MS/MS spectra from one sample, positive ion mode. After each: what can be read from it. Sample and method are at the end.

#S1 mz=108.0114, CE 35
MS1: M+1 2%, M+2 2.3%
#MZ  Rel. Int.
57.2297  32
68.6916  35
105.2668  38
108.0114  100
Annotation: Best ion formula, uncertain: C2H6NO2S+. Possibly formed in the source. Some main peaks are unassigned, so the spectrum may be mixed. RT 432 s.

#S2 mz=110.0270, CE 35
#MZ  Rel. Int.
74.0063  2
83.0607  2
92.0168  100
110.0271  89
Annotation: Likely Hypotaurine, NCCS(=O)O (C2H7NO2S, [M+H]+). (p = 0.77). RT 447 s.
Chance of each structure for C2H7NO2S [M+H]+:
- 0.77 Hypotaurine, NCCS(=O)O
- 0.23 not listed
Peaks:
- 92.0168 C2H6NOS+
- 110.0271 precursor

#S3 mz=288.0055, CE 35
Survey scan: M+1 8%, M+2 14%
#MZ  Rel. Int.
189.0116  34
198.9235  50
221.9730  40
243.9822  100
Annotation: Likely inorganic or metal-containing ion. (p = 0.65). RT 1125 s.

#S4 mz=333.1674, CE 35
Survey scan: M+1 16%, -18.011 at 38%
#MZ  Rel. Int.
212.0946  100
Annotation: Candidate ion formulas, none certain: C13H26N4O4P+ (score 0.31, explains 85%). RT 382 s.

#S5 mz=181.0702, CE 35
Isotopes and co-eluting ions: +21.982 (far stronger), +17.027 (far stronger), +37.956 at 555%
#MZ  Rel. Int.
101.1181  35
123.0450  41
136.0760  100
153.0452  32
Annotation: Best ion formula, uncertain: C6H13O6+. Some main peaks are unassigned, so the spectrum may be mixed. RT 547 s.

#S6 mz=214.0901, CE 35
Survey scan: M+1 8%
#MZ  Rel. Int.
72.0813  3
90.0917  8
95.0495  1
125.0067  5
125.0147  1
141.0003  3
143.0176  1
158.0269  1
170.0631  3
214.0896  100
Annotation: Best ion formula, uncertain: C7H18NO4S+. What was isolated is the M+2 isotope of that ion. RT 765 s.

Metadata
Source: Mus musculus
Mass spectrometer: Thermo Q Exactive Orbitrap
Sample metadata: material: fetal brain; health: normal pregnancy (euglycemic); treatment: 13C-glucose infusion of dam for 3 hours; genotype: wild type dam; time: embryonic day 15; chromatography: HILIC; SeQuant ZIC-HILIC (150 x 2.1mm,5um)
Dataset: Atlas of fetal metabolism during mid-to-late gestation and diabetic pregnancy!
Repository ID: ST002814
